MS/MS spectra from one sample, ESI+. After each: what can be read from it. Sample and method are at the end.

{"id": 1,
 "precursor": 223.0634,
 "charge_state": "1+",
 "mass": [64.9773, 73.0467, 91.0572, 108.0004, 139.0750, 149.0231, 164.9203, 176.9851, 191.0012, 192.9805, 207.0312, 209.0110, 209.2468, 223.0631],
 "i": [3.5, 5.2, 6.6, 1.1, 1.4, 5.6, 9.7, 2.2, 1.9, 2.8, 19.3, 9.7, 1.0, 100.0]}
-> Likely siloxane background ion. Observed at 366 s.

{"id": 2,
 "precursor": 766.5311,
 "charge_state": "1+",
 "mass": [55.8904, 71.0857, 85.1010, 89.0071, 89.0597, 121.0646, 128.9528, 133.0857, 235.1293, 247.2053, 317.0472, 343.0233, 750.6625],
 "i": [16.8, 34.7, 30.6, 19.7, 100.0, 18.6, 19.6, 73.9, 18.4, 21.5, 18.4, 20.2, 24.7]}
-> [M+NH4]+ of C39H72O13; best candidate, uncertain: CCCCCCCCCc1ccc(OCCOCCOCCOCCOCCOCCOCCOCCOCCOCCOCCOCCO)cc1. A better scan would help confirm this. Observed at 366 s.
Peaks:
71.0857 = C5H11+
85.1010 = C6H13+
89.0597 = C4H9O2+
121.0646 = C8H9O+
133.0857 = C6H13O3+
247.2053 = C17H27O+
Candidates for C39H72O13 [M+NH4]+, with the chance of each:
65% CCCCCCCCCc1ccc(OCCOCCOCCOCCOCCOCCOCCOCCOCCOCCOCCOCCO)cc1
35% not listed

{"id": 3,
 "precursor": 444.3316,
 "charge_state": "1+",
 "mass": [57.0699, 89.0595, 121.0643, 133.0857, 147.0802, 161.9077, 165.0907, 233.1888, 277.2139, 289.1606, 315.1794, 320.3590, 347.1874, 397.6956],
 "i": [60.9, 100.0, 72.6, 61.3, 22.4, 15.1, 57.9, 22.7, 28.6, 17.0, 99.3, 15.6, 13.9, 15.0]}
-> [M+NH4]+ of C24H42O6, probably CC(C)(C)CC(C)(C)c1ccc(OCCOCCOCCOCCOCCO)cc1. Class: Benzene and substituted derivatives. Observed at 367 s.
Peaks:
57.0699 = C4H9+ (*C(C)(C)C)
121.0643 = C8H9O+
147.0802 = C10H11O+
165.0907 = C10H13O2+
233.1888 = C16H25O+ (*CCOc1ccc(C(C)(C)CC(C)(C)C)cc1)
315.1794 = C16H27O6+ (*c1ccc(OCCOCCOCCOCCOCCO)cc1)
Candidates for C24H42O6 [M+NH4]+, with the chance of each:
74% CC(C)(C)CC(C)(C)c1ccc(OCCOCCOCCOCCOCCO)cc1
26% not listed

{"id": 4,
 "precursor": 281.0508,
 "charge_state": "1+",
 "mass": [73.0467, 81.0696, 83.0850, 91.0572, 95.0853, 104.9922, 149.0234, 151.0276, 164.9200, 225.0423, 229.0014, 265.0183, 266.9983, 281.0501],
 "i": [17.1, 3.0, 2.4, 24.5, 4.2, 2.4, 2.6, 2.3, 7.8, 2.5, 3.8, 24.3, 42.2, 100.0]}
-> Likely siloxane background ion. Observed at 367 s.

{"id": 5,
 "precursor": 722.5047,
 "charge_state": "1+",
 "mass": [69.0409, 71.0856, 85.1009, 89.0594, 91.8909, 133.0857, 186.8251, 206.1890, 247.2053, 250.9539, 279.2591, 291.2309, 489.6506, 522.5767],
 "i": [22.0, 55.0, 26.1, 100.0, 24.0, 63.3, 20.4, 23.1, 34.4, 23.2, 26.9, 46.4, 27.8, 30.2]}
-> Best ion formula, uncertain: C37H72NO12+. Observed at 369 s.
Peaks:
71.0856 = C5H11+
85.1009 = C6H13+
89.0594 = C4H9O2+
133.0857 = C6H13O3+
206.1890 = C14H24N+
247.2053 = C17H27O+
291.2309 = C19H31O2+

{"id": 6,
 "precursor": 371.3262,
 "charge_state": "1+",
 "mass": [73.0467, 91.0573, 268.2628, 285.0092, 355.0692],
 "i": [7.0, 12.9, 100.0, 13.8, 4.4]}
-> Best ion formula, uncertain: C21H43N2O3+. Class: Carboxylic acids and derivatives. This ion alone may not settle the call. The spectrum may be mixed. Observed at 370 s.
Peaks:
268.2628 = C17H34NO+

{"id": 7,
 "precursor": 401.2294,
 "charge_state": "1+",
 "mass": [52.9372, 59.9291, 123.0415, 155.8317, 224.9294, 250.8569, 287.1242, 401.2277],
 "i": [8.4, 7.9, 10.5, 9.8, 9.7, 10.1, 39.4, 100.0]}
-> Best ion formula, uncertain: C22H34NaO5+. Observed at 376 s.
Peaks:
123.0415 = C5H8NaO2+
287.1242 = C15H20NaO4+
401.2277 = precursor

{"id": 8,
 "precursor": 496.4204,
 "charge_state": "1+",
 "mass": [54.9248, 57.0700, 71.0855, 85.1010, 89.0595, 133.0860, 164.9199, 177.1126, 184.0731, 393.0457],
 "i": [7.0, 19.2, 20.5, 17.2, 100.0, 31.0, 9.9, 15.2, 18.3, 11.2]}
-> [M+NH4]+ of C26H54O7; a weak lead is 3,6,9,12,15,18-Hexaoxadotriacontan-1-ol, CCCCCCCCCCCCCCOCCOCCOCCOCCOCCOCCO or something close to it. Class: Organooxygen compounds. Observed at 377 s.
Peaks:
57.0700 = C4H9+
71.0855 = C5H11+
85.1010 = C6H13+
Candidates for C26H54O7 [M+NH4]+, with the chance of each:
34% 3,6,9,12,15,18-Hexaoxadotriacontan-1-ol, CCCCCCCCCCCCCCOCCOCCOCCOCCOCCOCCO
66% not listed

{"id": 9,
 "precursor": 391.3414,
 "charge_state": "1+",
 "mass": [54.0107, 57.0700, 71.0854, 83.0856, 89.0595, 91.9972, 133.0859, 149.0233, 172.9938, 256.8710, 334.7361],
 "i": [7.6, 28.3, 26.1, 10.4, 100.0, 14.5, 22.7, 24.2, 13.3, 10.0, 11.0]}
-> [M+H]+ of C22H46O5; a weak lead is 2-[2-[2-(2-tetradecoxyethoxy)ethoxy]ethoxy]ethanol, CCCCCCCCCCCCCCOCCOCCOCCOCCO or something close to it. Class: Organooxygen compounds. Observed at 377 s.
Peaks:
57.0700 = C4H9+
71.0854 = C5H11+
83.0856 = C6H11+
Candidates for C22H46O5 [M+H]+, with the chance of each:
36% 2-[2-[2-(2-tetradecoxyethoxy)ethoxy]ethoxy]ethanol, CCCCCCCCCCCCCCOCCOCCOCCOCCO
64% not listed

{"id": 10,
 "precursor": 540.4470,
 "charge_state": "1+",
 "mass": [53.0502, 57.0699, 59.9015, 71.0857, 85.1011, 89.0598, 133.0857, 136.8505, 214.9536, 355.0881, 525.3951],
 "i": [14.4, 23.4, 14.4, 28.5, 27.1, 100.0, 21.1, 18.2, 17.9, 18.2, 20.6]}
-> [M+NH4]+ of C28H58O8; a weak lead is CCCCCCCCCCCCCCOCCOCCOCCOCCOCCOCCOCCO or something close to it. Class: Organooxygen compounds. Observed at 377 s.
Peaks:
57.0699 = C4H9+
71.0857 = C5H11+
85.1011 = C6H13+
Candidates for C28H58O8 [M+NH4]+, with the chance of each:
65% CCCCCCCCCCCCCCOCCOCCOCCOCCOCCOCCOCCO
35% not listed

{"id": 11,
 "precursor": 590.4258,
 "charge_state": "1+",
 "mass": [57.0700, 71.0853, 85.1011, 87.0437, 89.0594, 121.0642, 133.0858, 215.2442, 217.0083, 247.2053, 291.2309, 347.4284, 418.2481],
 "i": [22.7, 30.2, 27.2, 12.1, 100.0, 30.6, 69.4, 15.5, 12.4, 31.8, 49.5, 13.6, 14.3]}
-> [M+NH4]+ of C31H56O9; a weak lead is CCCCCCCCCc1ccc(OCCOCCOCCOCCOCCOCCOCCOCCO)cc1 or something close to it. Class: Phenol ethers. Observed at 380 s.
Peaks:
57.0700 = C4H9+
71.0853 = C5H11+
85.1011 = C6H13+
87.0437 = C4H7O2+
121.0642 = C8H9O+
247.2053 = C17H27O+
291.2309 = C19H31O2+
Candidates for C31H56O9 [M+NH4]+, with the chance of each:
42% CCCCCCCCCc1ccc(OCCOCCOCCOCCOCCOCCOCCOCCO)cc1
7% CCCCCCC(C)(C)c1ccc(OCCOCCOCCOCCOCCOCCOCCOCCO)cc1
3% CCC(C)CCC(CC)c1ccc(OCCOCCOCCOCCOCCOCCOCCOCCO)cc1
48% not listed

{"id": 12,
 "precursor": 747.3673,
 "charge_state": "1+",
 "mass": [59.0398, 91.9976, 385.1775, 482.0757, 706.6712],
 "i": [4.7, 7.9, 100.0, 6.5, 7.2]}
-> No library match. Ranked ion formulas (unconfirmed): C36H56N2NaO13+ 0.43. Observed at 381 s.

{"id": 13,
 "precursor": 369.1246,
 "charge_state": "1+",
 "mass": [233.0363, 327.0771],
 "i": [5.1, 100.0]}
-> [M+H]+ of C21H21O4P; best candidate, uncertain: 2-Isopropylphenyl diphenyl phosphate, CC(C)c1ccccc1OP(=O)(Oc1ccccc1)Oc1ccccc1. Class: Organic phosphoric acids and derivatives. Observed at 382 s.
Peaks:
233.0363 = C12H10O3P+
327.0771 = C18H16O4P+ (C3H6 lost)
Candidates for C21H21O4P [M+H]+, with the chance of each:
56% 2-Isopropylphenyl diphenyl phosphate, CC(C)c1ccccc1OP(=O)(Oc1ccccc1)Oc1ccccc1
16% diphenyl (4-propan-2-ylphenyl) phosphate, CC(C)c1ccc(OP(=O)(Oc2ccccc2)Oc2ccccc2)cc1
28% not listed

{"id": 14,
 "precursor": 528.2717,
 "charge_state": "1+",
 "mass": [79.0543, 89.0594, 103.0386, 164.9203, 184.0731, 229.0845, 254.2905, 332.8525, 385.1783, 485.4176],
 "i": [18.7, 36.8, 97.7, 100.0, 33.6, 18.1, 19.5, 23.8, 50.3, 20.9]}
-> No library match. Formula: undetermined. Low-mass fragments fit 103.0386 C4H7O3+, 89.0594 C4H9O2+, 79.0543 C6H7+. Often a marker: 89.0594 (polyethylene glycol unit); isomers are possible. Observed at 384 s.

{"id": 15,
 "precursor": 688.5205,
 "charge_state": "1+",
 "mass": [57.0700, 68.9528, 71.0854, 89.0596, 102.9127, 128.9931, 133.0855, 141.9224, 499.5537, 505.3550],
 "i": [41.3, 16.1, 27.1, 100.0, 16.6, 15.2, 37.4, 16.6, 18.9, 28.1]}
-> Ion C34H74NO12+, likely [M+NH4]+ of C34H70O12; structure open. Observed at 385 s.
Peaks:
57.0700 = C4H9+
71.0854 = C5H11+
89.0596 = C4H9O2+
133.0855 = C6H13O3+
Candidates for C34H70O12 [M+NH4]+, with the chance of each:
12% CCCCCCCCCCCCOCCOCCOCCOCCOCCOCCOCCOCCOCCOCCOCCO
88% not listed

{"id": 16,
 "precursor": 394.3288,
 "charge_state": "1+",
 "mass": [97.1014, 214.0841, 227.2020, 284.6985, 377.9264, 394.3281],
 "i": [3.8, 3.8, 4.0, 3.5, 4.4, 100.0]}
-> Composition C22H45NNaO3+; not identified further. This ion alone may not settle the call. Observed at 387 s.

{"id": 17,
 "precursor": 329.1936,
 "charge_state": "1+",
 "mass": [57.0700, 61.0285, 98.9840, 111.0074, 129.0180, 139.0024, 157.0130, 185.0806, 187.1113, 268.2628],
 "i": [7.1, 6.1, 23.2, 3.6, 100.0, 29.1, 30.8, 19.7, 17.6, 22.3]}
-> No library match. Formula: undetermined. Low-mass fragments fit 129.0180 C5H5O4+, 61.0285 C2H5O2+, 57.0700 C4H9+. The spectrum may be mixed. Observed at 387 s.

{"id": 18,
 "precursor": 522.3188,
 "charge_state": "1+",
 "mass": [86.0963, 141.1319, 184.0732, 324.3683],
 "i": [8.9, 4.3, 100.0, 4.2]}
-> Likely the lipid PC 17:1 (C25H49NO8P, [M]+). Observed at 387 s.
Peaks:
86.0963 = C5H12N+
184.0732 = C5H15NO4P+

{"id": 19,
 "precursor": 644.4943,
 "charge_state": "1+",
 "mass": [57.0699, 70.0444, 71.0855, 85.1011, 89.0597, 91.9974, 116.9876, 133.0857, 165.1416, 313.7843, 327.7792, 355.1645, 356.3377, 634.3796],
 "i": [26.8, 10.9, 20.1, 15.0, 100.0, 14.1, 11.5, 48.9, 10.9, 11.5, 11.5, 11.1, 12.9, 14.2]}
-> [M+NH4]+ of C32H66O11; a weak lead is CCCCCCCCCCCCOCCOCCOCCOCCOCCOCCOCCOCCOCCOCCO or something close to it. Class: Organooxygen compounds. Observed at 389 s.
Peaks:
57.0699 = C4H9+
71.0855 = C5H11+
85.1011 = C6H13+
89.0597 = C4H9O2+
133.0857 = C6H13O3+
Candidates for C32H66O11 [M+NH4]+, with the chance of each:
63% CCCCCCCCCCCCOCCOCCOCCOCCOCCOCCOCCOCCOCCOCCO
37% not listed

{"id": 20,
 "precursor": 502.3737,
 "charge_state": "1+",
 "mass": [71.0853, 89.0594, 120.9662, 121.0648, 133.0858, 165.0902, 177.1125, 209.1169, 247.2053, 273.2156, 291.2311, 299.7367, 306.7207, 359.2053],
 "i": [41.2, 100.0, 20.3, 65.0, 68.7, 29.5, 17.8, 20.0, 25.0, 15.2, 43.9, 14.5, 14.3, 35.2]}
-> [M+NH4]+ of C27H48O7; a weak lead is CCCCCCCCCc1ccc(OCCOCCOCCOCCOCCOCCO)cc1 or something close to it. Class: Benzene and substituted derivatives. Observed at 389 s.
Peaks:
71.0853 = C5H11+
121.0648 = C8H9O+
165.0902 = C10H13O2+
209.1169 = C12H17O3+
247.2053 = C17H27O+
359.2053 = C18H31O7+
Candidates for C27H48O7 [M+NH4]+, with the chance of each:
21% CCCCCCC(C)(C)c1ccc(OCCOCCOCCOCCOCCOCCO)cc1
14% CCCCCCCCCc1ccc(OCCOCCOCCOCCOCCOCCO)cc1
65% not listed

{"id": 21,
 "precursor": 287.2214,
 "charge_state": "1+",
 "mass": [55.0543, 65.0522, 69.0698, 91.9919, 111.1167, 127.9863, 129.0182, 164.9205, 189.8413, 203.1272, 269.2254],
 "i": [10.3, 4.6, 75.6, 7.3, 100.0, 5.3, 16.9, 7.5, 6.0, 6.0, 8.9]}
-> [M+H]+ of C16H30O4, probably 2,2,4-Trimethyl-1,3-pentadienol diisobutyrate, CC(C)C(=O)OCC(C)(C)C(OC(=O)C(C)C)C(C)C. Class: Carboxylic acids and derivatives. Observed at 389 s.
Peaks:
55.0543 = C4H7+
69.0698 = C5H9+
111.1167 = C8H15+
203.1272 = C10H19O4+ (C6H12 lost)
Candidates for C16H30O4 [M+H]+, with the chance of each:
89% 2,2,4-Trimethyl-1,3-pentadienol diisobutyrate, CC(C)C(=O)OCC(C)(C)C(OC(=O)C(C)C)C(C)C
11% not listed

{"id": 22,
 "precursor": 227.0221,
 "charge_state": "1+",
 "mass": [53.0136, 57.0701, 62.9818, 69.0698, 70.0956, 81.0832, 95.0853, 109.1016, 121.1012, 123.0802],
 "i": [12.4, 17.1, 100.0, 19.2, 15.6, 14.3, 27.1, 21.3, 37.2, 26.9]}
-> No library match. Formula: undetermined. Low-mass fragments fit 69.0698 C5H9+, 57.0701 C4H9+, 53.0136 C2HN2+. The spectrum may be mixed. Observed at 389 s.

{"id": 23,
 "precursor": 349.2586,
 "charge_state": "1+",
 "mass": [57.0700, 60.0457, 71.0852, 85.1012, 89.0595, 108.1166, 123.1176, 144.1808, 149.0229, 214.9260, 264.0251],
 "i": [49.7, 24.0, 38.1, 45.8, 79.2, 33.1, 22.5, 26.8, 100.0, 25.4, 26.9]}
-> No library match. Formula: undetermined. Low-mass fragments fit 89.0595 C4H9O2+, 85.1012 C6H13+, 71.0852 C5H11+, 57.0700 C4H9+. Often a marker: 89.0595 (polyethylene glycol unit); isomers are possible. Observed at 391 s.

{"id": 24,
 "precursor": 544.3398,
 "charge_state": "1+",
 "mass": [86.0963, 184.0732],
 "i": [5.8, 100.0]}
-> Likely the lipid LPC 20:4 (C28H50NO7P, [M+H]+). Observed at 392 s.
Peaks:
86.0963 = C5H12N+
184.0732 = C5H15NO4P+

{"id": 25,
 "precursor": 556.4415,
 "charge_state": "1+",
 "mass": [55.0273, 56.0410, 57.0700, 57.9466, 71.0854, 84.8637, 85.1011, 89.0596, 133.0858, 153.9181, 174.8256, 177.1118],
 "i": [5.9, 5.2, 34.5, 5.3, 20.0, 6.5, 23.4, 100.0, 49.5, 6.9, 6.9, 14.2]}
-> Likely Octaethylene glycol monododecyl ether, CCCCCCCCCCCCOCCOCCOCCOCCOCCOCCOCCOCCO or a close isomer (C28H58O9, [M+NH4]+). Class: Organooxygen compounds. Observed at 396 s.
Peaks:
57.0700 = C4H9+
71.0854 = C5H11+
85.1011 = C6H13+
89.0596 = C4H9O2+
133.0858 = C6H13O3+
177.1118 = C8H17O4+
Candidates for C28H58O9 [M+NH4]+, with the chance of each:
73% Octaethylene glycol monododecyl ether, CCCCCCCCCCCCOCCOCCOCCOCCOCCOCCOCCOCCO
27% not listed

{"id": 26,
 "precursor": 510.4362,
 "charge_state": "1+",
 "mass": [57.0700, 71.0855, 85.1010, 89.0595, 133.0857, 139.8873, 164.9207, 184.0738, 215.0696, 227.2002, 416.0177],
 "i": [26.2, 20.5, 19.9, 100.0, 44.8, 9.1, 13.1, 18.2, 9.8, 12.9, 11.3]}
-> [M+NH4]+ of C27H56O7; a weak lead is CCCCCCCCCCCCCCCOCCOCCOCCOCCOCCOCCO or something close to it. Class: Organooxygen compounds. Observed at 399 s.
Peaks:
57.0700 = C4H9+
71.0855 = C5H11+
85.1010 = C6H13+
227.2002 = C14H27O2+
Candidates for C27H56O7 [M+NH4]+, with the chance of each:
37% CCCCCCCCCCCCCCCOCCOCCOCCOCCOCCOCCO
63% not listed

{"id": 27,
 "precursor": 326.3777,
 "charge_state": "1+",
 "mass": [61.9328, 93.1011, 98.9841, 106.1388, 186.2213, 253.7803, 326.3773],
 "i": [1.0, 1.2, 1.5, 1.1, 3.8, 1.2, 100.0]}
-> [M]+ of C22H48N; a weak lead is Didecyl-dimethylammonium, CCCCCCCCCC[N+](C)(C)CCCCCCCCCC or something close to it. Observed at 400 s.

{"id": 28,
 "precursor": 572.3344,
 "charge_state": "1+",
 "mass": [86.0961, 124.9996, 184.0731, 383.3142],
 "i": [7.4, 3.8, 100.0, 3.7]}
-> Best ion formula, uncertain: C29H51NO8P+. Observed at 401 s.
Peaks:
86.0961 = C5H12N+
184.0731 = C5H15NO4P+

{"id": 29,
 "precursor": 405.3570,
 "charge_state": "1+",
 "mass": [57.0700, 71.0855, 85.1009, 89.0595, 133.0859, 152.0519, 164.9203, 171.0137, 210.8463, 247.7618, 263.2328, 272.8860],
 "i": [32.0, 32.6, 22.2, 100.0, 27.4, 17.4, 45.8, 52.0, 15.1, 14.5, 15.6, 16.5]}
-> Best ion formula, uncertain: C23H49O5+. This spectrum alone may not be enough to confirm it. Observed at 401 s.
Peaks:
57.0700 = C4H9+
71.0855 = C5H11+
85.1009 = C6H13+
Candidates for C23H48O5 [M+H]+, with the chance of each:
38% 2-[2-[2-(2-pentadecoxyethoxy)ethoxy]ethoxy]ethanol, CCCCCCCCCCCCCCCOCCOCCOCCOCCO
62% not listed

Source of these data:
Species: Homo sapiens
Acquired on: Thermo Q Exactive Orbitrap
Time: 24 hours
Method: reversed phase C18, positive mode
Material: lung cancer cells
Strain: A549
Genotype: wild type
This injection: chromatography: Reversed phase; Phenomenex Kinetex C18 (150 x 2.1mm,2.6um)
Dataset: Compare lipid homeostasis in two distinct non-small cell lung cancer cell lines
